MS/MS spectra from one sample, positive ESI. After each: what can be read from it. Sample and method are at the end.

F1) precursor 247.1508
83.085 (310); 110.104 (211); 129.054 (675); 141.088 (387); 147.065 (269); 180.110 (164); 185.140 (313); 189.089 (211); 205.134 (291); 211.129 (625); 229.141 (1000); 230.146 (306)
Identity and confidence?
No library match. No formula scored well. Precursor loses H2O to 229.141, 2 H2O to 211.129. Small ions: 83.085 C6H11+. Elutes at 201 s.

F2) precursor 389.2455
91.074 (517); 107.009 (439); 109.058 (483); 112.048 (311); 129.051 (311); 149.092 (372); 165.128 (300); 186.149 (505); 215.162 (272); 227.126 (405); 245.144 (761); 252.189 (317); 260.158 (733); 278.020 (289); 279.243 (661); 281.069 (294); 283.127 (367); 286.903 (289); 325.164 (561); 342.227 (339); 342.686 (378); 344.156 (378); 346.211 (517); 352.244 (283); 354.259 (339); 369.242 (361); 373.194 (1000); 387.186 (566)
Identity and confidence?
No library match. No formula scored well. Precursor loses HF to 369.242. Small ions: 91.074 C4H11O2+. Elutes at 225 s.

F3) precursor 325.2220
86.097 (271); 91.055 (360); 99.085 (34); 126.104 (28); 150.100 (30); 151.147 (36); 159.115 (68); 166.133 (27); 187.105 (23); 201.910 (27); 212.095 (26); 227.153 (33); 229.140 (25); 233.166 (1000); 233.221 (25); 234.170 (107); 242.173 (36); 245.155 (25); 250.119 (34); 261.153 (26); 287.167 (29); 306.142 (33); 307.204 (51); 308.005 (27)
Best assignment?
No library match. Candidate ion formulas, none certain: C16H29N4O3+ 0.15. Small ions: 86.097 C5H12N+. Elutes at 226 s.

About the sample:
Sample origin: Homo sapiens
Mass spectrometer: maXis
Study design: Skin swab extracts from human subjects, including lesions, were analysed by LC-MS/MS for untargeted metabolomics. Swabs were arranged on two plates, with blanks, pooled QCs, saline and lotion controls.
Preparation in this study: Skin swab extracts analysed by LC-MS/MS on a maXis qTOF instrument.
Material: skin swab extract
Dataset: skin swabs
